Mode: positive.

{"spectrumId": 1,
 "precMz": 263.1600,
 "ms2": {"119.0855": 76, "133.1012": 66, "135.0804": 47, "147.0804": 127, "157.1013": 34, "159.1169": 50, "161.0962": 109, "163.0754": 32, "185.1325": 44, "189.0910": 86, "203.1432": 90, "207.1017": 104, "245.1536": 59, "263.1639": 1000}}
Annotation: Unknown. RT 7.5 min.

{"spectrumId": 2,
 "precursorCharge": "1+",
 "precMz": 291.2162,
 "ms2": {"79.0545": [51, "C6H7+"], "81.0701": [315, "C6H9+"], "87.0443": [48, "C4H7O2+"], "97.0649": [183, "C6H9O+"], "99.0805": [492, "C6H11O+"], "101.0961": [97, "C6H13O+"], "115.0755": [611, "C6H11O2+"], "117.0911": [173, "C6H13O2+"], "151.0757": [127, "C9H11O2+"], "157.1226": [1000, "C9H17O2+"], "207.1382": [87, "C13H19O2+ (C2H12O3 lost)"], "229.1421": 73, "273.1477": 45, "291.2154": [69, "C15H31O5+ precursor"]}}
Annotation: Ion C15H31O5+, likely [M+H]+ of C15H30O5; structure open. (p = 0.82). RT 7.4 min.

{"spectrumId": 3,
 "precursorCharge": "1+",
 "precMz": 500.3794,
 "ms2": {"83.0858": [49, "C6H11+"], "89.0598": [147, "C4H9O2+"], "99.0804": 39, "101.0963": 38, "115.0754": [87, "C6H11O2+"], "117.0911": [1000, "C6H13O2+"], "131.0704": 40, "133.0860": [110, "C6H13O3+"], "175.1331": [425, "C9H19O3+"], "233.1751": [140, "C12H25O4+"], "291.2162": 35, "327.2010": [51, "C14H31O8+"], "447.3473": 101, "483.3535": [66, "C24H51O9+ (NH3 lost)"]}}
Annotation: Likely PPG (8), CC(O)COC(C)COC(C)COC(C)COC(C)COC(C)COC(C)COC(C)CO or a close isomer (C24H50O9, [M+NH4]+). Likely class: Organooxygen compounds. (p = 0.79). RT 7.7 min.
Possible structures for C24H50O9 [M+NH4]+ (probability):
- PPG (8), CC(O)COC(C)COC(C)COC(C)COC(C)COC(C)COC(C)COC(C)CO (46%)
- CC(O)COC(C)COC(C)COC(C)COCC(C)OCC(C)OCC(C)OCC(C)O (11%)
- OCCCOCCCOCCCOCCCOCCCOCCCOCCCOCCCO (7%)
- not listed (36%)

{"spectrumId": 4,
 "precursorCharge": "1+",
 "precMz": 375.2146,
 "ms2": {"91.0544": [23, "C7H7+"], "95.0857": [11, "C7H11+"], "151.0756": [29, "C9H11O2+"], "159.0807": [10, "C11H11O+"], "163.1118": [103, "C11H15O+"], "167.0708": [29, "C9H11O3+"], "177.0917": [13, "C11H13O2+"], "187.1122": [10, "C13H15O+"], "188.0343": 105, "206.0458": 36, "220.0612": 77, "223.1337": [42, "C13H19O3+"], "357.2045": [56, "C20H30NaO4+ (H2O lost)"], "375.2161": [1000, "C20H32NaO5+ precursor"]}}
Annotation: Tentative composition C20H32NaO5+. (p = 0.87). RT 7.7 min.
Possible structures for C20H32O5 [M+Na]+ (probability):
- PGI2, CCCCCC(O)C=CC1C(O)CC2OC(=CCCCC(=O)O)CC21 (34%)
- Thromboxane A2, CCCCCC(O)C=CC1OC2CC(O2)C1CC=CCCCC(=O)O (17%)
- Prostaglandin H2, CCCCCC(O)C=CC1C2CC(OO2)C1CC=CCCCC(=O)O (10%)
- not listed (39%)

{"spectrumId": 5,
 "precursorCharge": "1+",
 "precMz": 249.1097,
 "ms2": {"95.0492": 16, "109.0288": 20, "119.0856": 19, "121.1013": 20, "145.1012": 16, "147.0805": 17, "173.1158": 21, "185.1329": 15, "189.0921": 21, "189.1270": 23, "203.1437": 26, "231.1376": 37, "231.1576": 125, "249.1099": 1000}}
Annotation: Composition C12H18NaO4+; not identified further. This scan alone may not settle the call. RT 7.9 min.

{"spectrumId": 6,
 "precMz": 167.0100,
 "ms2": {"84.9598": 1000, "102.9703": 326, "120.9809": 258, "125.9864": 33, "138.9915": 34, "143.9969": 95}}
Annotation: Reads as calcium adduct ion (CaC3H8N2O2Na+). (p = 0.86). RT 7.7 min.

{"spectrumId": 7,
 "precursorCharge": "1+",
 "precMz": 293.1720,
 "ms2": {"95.0854": [36, "C7H11+"], "107.0860": [29, "C8H11+"], "109.0645": [19, "C7H9O+"], "111.0052": [19, "C3H4NaO3+"], "121.1012": [19, "C9H13+"], "131.0856": [34, "C10H11+"], "187.1115": [19, "C13H15O+"], "191.1060": [31, "C12H15O2+"], "205.1564": [239, "C12H22NaO+ (C3H4O3 lost)"], "231.1726": [100, "C14H24NaO+ (CH2O3 lost)"], "233.1537": [35, "C15H21O2+ (H5NaO2 lost)"], "247.1675": [60, "C14H24NaO2+ (CH2O2 lost)"], "275.1622": [233, "C15H24NaO3+ (H2O lost)"], "293.1721": [1000, "C15H26NaO4+ precursor"]}}
Annotation: Ion C15H26NaO4+, likely [M+Na]+ of C15H26O4; structure open. (p = 0.78). RT 7.7 min.

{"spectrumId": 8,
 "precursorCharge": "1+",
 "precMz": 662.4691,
 "ms2": {"87.0443": [176, "C4H7O2+"], "89.0598": [1000, "C4H9O2+"], "101.0598": [198, "C5H9O2+"], "103.0753": [562, "C5H11O2+"], "115.0753": [69, "C6H11O2+"], "117.0546": [73, "C5H9O3+"], "117.0911": [153, "C6H13O2+"], "131.0706": [45, "C6H11O3+"], "133.0859": [532, "C6H13O3+"], "140.0683": 69, "147.1019": [322, "C7H15O3+"], "161.1177": [70, "C8H17O3+"], "191.1274": [54, "C9H19O4+"], "447.3463": 68}}
Annotation: Ion C31H68NO13+, likely [M+NH4]+ of C31H64O13; structure open. (p = 0.82). RT 7.3 min.

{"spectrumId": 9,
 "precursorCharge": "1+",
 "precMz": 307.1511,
 "ms2": {"91.0545": 34, "137.0963": 30, "151.0760": 36, "159.1169": 30, "229.1581": 49, "247.1332": [140, "C15H19O3+ (H5NaO2 lost)"], "271.0527": 34, "275.1253": [1000, "C14H20NaO4+ (CH4O lost)"], "289.0617": 49, "289.1801": 33, "307.1516": [615, "C15H24NaO5+ precursor"]}}
Annotation: Ion C15H24NaO5+, likely [M+Na]+ of C15H24O5; structure open. This scan alone may not settle the call. (p = 0.77). RT 7.8 min.
Possible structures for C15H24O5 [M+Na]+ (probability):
- Dihydroartemisinin, CC1CCC2C(C)C(O)OC3OC4(C)CCC1C32OO4 (30%)
- CC1CCC2C(C)C(O)OC3OCC4(C)CC1C32OO4 (14%)
- CC(C=O)C1CCC(C)C2CCC3(C)OOC12C(O)O3 (11%)
- CC1C(O)OC2OC3(C)CCC4(C)CCCC1C24OO3 (4%)
- CC1CCC2C(C)C(O)OC3OC4(C)OC32C1CC4O (3%)
- not listed (38%)

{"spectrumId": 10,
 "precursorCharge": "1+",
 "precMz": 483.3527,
 "ms2": {"115.0752": [92, "C6H11O2+"], "117.0911": [1000, "C6H13O2+"], "131.0703": [48, "C6H11O3+"], "175.1331": [312, "C9H19O3+"], "233.1745": [84, "C12H25O4+"], "447.3474": 159}}
Annotation: [M+H]+ of C24H50O9; best candidate, uncertain: PPG (8), CC(O)COC(C)COC(C)COC(C)COC(C)COC(C)COC(C)COC(C)CO. Likely class: Organooxygen compounds. (p = 0.62). RT 7.8 min.
Possible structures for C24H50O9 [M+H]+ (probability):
- PPG (8), CC(O)COC(C)COC(C)COC(C)COC(C)COC(C)COC(C)COC(C)CO (62%)
- CC(O)COC(C)COC(C)COC(C)COCC(C)OCC(C)OCC(C)OCC(C)O (6%)
- OCCCOCCCOCCCOCCCOCCCOCCCOCCCOCCCO (6%)
- not listed (26%)

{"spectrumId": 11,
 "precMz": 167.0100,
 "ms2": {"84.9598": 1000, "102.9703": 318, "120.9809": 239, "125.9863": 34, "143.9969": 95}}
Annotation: Reads as calcium adduct ion (CaC3H8N2O2Na+). (p = 0.86). RT 8.1 min.

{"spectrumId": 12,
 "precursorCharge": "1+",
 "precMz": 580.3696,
 "ms2": {"87.0442": [913, "C4H7O2+"], "89.0598": [613, "C4H9O2+"], "91.0543": [1000, "C7H7+"], "101.0599": [89, "C5H9O2+"], "117.0698": 32, "117.0911": [42, "C6H13O2+"], "131.0704": [162, "C6H11O3+"], "133.0861": [429, "C6H13O3+"], "175.0966": [125, "C8H15O4+"], "177.1121": [123, "C8H17O4+"], "219.1229": [43, "C10H19O5+"], "447.3463": 35, "505.3002": [52, "C25H45O10+ (C3H9NO lost)"], "580.3750": [132, "C28H54NO11+ precursor"]}}
Annotation: Tentatively OCCOCCOCCCOCCOCCOCCOCCOCCOCCOCCOCc1ccccc1 or a related isomer (C28H50O11, [M+NH4]+). Likely class: Benzene and substituted derivatives. (p = 0.50). RT 7.4 min.

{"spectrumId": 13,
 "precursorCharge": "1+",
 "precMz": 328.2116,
 "ms2": {"85.0286": [94, "C4H5O2+"], "107.0856": [157, "C8H11+"], "125.0962": [585, "C8H13O+"], "139.0752": [61, "C8H11O2+"], "140.1071": 69, "141.0548": [101, "C7H9O3+"], "149.0600": [138, "C9H9O2+"], "158.1177": [156, "C8H16NO2+"], "176.1281": [68, "C8H18NO3+"], "181.1225": [211, "C11H17O2+"], "187.1119": 78, "205.1226": 347, "223.1332": [1000, "C13H19O3+"], "283.1540": [356, "C15H23O5+ (C2H7N lost)"]}}
Annotation: Ion C17H30NO5+, likely [M+NH4]+ of C17H26O5; structure open. (p = 0.86). RT 7.9 min.

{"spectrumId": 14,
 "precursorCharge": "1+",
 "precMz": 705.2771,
 "ms2": {"87.0440": 34, "89.0601": [44, "C4H9O2+"], "241.0977": [99, "C14H13N2O2+"], "271.1076": 38, "283.1075": [261, "C16H15N2O3+"], "301.1171": [137, "C13H19NO7+•"], "315.1339": [1000, "C17H19N2O4+"], "339.0980": [43, "C18H15N2O5+"], "359.1837": [117, "C19H25N3O4+•"], "373.1397": 34, "399.1188": [60, "C20H19N2O7+"], "687.2635": 170}}
Annotation: Ion C36H41N4O11+, likely [M+H]+ of C36H40N4O11; structure open. (p = 0.83). RT 7.5 min.

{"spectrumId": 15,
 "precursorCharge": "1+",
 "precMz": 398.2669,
 "ms2": {"81.0701": [160, "C6H9+"], "83.0858": [83, "C6H11+"], "95.0857": [198, "C7H11+"], "97.1014": [59, "C7H13+"], "109.1012": [97, "C8H13+"], "121.1013": [58, "C9H13+"], "264.2687": 559, "282.2789": 617, "300.2892": [1000, "C18H38NO2+ (H3PO4 lost)"], "362.2471": [65, "C18H37NO4P+ (2 H2O lost)"], "380.2559": [76, "C18H39NO5P+ (H2O lost)"]}}
Annotation: Probably SPBP 18:0;O3, C18H40NO6P, as [M+H]+. (p = 0.86). RT 7.3 min.

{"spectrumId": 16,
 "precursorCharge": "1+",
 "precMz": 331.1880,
 "ms2": {"109.1011": [8, "C8H13+"], "119.0852": [8, "C9H11+"], "123.0806": [8, "C8H11O+"], "131.0855": [8, "C10H11+"], "151.0751": 7, "157.1018": 7, "177.0904": 7, "179.1044": [181, "C9H16NaO2+"], "185.1319": [8, "C14H17+"], "201.1275": [7, "C14H17O+"], "229.1228": 7, "271.1676": [10, "C16H24NaO2+ (C2H4O2 lost)"], "313.1794": 11, "331.1874": [1000, "C18H28NaO4+ precursor"]}}
Annotation: Tentative composition C18H28NaO4+. (p = 0.81). RT 7.8 min.

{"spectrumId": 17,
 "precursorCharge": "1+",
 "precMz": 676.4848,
 "ms2": {"87.0443": [171, "C4H7O2+"], "89.0598": [935, "C4H9O2+"], "99.0807": [82, "C6H11O+"], "101.0599": [351, "C5H9O2+"], "103.0755": [1000, "C5H11O2+"], "115.0756": [139, "C6H11O2+"], "117.0910": [273, "C6H13O2+"], "133.0861": [350, "C6H13O3+"], "147.1016": [548, "C7H15O3+"], "161.1178": [296, "C8H17O3+"], "191.1281": [85, "C9H19O4+"], "205.1439": [165, "C10H21O4+"], "447.3478": 133, "448.3575": 81}}
Annotation: Ion C32H70NO13+, likely [M+NH4]+ of C32H66O13; structure open. (p = 0.82). RT 7.8 min.

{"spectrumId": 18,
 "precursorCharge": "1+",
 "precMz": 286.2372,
 "ms2": {"91.0542": 35, "99.0442": [1000, "C5H7O2+"], "109.1015": [52, "C8H13+"], "121.1014": 31, "191.1431": [111, "C13H19O+ (C3H13NO2 lost)"], "205.1588": [185, "C14H21O+ (C2H11NO2 lost)"], "211.1330": 53, "223.1690": [185, "C14H23O2+ (C2H9NO lost)"], "233.1536": 44, "251.1634": 32, "269.1751": 35, "286.2368": [112, "C16H32NO3+ precursor"]}}
Annotation: Tentative composition C16H32NO3+. This scan alone may not settle the call. (p = 0.68). RT 7.7 min.

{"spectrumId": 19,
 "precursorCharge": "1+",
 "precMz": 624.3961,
 "ms2": {"87.0442": [1000, "C4H7O2+"], "89.0598": [772, "C4H9O2+"], "91.0543": [913, "C7H7+"], "101.0598": [126, "C5H9O2+"], "117.0910": [61, "C6H13O2+"], "131.0705": [177, "C6H11O3+"], "133.0860": [476, "C6H13O3+"], "140.0688": 30, "175.0965": [128, "C8H15O4+"], "177.1127": [137, "C8H17O4+"], "223.1330": [52, "C13H19O3+"], "624.3972": [143, "C30H58NO12+ precursor"]}}
Annotation: Ion C30H58NO12+, likely [M+NH4]+ of C30H54O12; structure open. Likely class: Benzene and substituted derivatives. (p = 0.89). RT 7.4 min.

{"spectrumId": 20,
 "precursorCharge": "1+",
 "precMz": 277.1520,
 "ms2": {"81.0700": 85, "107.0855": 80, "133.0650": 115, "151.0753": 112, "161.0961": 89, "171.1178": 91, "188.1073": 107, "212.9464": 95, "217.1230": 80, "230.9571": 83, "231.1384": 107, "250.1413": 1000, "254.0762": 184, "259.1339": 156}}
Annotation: Mass differences fit HCN to 250.1413. Small ions: 107.0855 C8H11+, 81.0700 C6H9+. RT 7.3 min.

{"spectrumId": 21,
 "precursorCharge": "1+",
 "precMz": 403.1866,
 "ms2": {"136.0758": [61, "C8H10NO+"], "148.0758": 32, "166.0864": [648, "C9H12NO2+"], "180.1023": 37, "208.0971": [1000, "C11H14NO3+"]}}
Annotation: Ion C21H27N2O6+, likely [M+H]+ of C21H26N2O6; structure open. (p = 0.78). RT 7.6 min.
Possible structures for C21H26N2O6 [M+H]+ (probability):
- COC(=O)CCc1c(Cc2[nH]c(C=O)c(C)c2CCC(=O)OC)[nH]c(C=O)c1C (43%)
- COC(=O)CCc1c(C=O)[nH]c(Cc2[nH]c(C=O)c(C)c2CCC(=O)OC)c1C (in silico) (3%)
- not listed (54%)

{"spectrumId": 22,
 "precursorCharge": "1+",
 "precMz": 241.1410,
 "ms2": {"93.0702": [57, "C7H9+"], "99.0441": [60, "C5H7O2+"], "107.0854": [66, "C8H11+"], "121.1013": [90, "C9H13+"], "131.0855": [54, "C10H11+"], "135.1170": [76, "C10H15+"], "139.0759": [61, "C8H11O2+"], "149.0964": [63, "C10H13O+ (CH9NaO3 lost)"], "163.1120": [69, "C11H15O+ (H7NaO3 lost)"], "167.1066": [102, "C10H15O2+ (CH7NaO2 lost)"], "191.1071": 133, "209.1174": 339, "223.1328": 56, "241.1415": [1000, "C11H22NaO4+ precursor"]}}
Annotation: Tentative composition C11H22NaO4+. This ion alone may not settle the call. (p = 0.77). RT 7.9 min.

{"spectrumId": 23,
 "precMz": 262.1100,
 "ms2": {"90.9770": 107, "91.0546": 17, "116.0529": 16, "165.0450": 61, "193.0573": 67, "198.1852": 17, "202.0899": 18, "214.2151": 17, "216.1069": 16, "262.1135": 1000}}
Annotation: Mass differences fit C2H4O2 to 202.0899, C6H10O4 to 116.0529. Small ions: 91.0546 C7H7+. RT 7.6 min.

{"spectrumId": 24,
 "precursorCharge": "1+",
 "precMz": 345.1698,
 "ms2": {"81.0701": [29, "C6H9+"], "109.1009": [25, "C8H13+"], "119.0854": [27, "C9H11+"], "123.0805": [28, "C8H11O+"], "133.1011": [31, "C10H13+"], "163.0866": 80, "165.0910": [107, "C10H13O2+"], "221.1175": [41, "C13H17O3+"], "263.1279": [35, "C15H19O4+ (C5H6O lost)"], "285.1490": [87, "C18H21O3+ (C2H4O2 lost)"], "289.1067": [32, "C16H17O5+ (C4H8 lost)"], "327.1608": 120, "327.1951": 25, "345.1691": [1000, "C20H25O5+ precursor"]}}
Annotation: Composition C20H25O5+; not identified further. (p = 0.99). RT 7.4 min.

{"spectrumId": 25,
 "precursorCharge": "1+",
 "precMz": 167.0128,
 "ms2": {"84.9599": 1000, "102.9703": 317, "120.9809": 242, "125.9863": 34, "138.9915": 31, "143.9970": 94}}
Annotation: Likely inorganic or metal-containing ion. (p = 0.80). RT 7.5 min.

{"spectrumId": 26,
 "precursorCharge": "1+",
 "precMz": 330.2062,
 "ms2": {"81.0701": [45, "C6H9+"], "95.0491": [300, "C6H7O+"], "107.0860": [110, "C8H11+"], "109.1014": [44, "C8H13+"], "123.1170": [40, "C9H15+"], "135.0806": [155, "C9H11O+"], "198.1272": [49, "C14H16N+"], "228.1386": [63, "C15H18NO+"], "256.1337": [51, "C16H18NO2+ (C4H10O lost)"], "263.1270": 43, "280.1698": [55, "C19H22NO+ (CH6O2 lost)"], "289.1422": 44, "312.1952": [313, "C20H26NO2+ (H2O lost)"], "330.2065": [1000, "C20H28NO3+ precursor"]}}
Annotation: Likely Trilostane, CC12CCC3C(CCC45OC4C(O)=C(C#N)CC35C)C1CCC2O (C20H27NO3, [M+H]+). (p = 0.77). RT 7.3 min.
Possible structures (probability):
- Trilostane, CC12CCC3C(CCC45OC4C(O)=C(C#N)CC35C)C1CCC2O as [M+H]+ (77%)
- 1,10-bis(furan-3-yl)-3,7-dimethyldeca-3,7-dien-5-one, CC(=CC(=O)CC(C)=CCCc1ccoc1)CCc1ccoc1 as [M+NH4]+ (5%)
- not listed (18%)

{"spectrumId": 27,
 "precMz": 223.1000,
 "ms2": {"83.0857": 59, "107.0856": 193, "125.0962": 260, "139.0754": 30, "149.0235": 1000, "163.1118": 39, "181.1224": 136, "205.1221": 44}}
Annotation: Tentative composition C9H19O4S+. This spectrum alone may not be enough to confirm it. Much of the strong signal is not assigned to this ion. RT 8.0 min.

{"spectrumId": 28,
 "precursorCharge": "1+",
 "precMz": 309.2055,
 "ms2": {"83.0493": [178, "C5H7O+"], "95.0856": [202, "C7H11+"], "151.0755": [327, "C9H11O2+"], "177.0911": [236, "C11H13O2+"], "185.0995": 125, "189.1275": [176, "C13H17O+"], "191.1431": [86, "C13H19O+"], "207.1383": [302, "C13H19O2+"], "215.1435": [97, "C15H19O+ (C3H10O3 lost)"], "227.1103": 191, "233.1539": [148, "C15H21O2+ (C3H8O2 lost)"], "235.1329": [166, "C14H19O3+ (C4H10O lost)"], "291.1952": [263, "C18H27O3+ (H2O lost)"], "309.2054": [1000, "C18H29O4+ precursor"]}}
Annotation: Composition C18H29O4+; not identified further. This scan alone may not settle the call. (p = 0.95). RT 7.5 min.

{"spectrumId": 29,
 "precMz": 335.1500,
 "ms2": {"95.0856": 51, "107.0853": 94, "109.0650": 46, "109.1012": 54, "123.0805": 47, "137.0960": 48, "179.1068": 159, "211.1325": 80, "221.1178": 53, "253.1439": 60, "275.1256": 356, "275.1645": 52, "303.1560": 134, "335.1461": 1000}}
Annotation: Small ions: 137.0960 C9H13O+, 123.0805 C8H11O+, 109.1012 C8H13+, 109.0650 C7H9O+, 107.0853 C8H11+, 95.0856 C7H11+. RT 7.5 min.

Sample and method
Organism: Pseudo-nitzschia delicatissima
Instrument: Q-Exactive
Run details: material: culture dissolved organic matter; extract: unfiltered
Study: Pseudonitzschia Metabolomes
MassIVE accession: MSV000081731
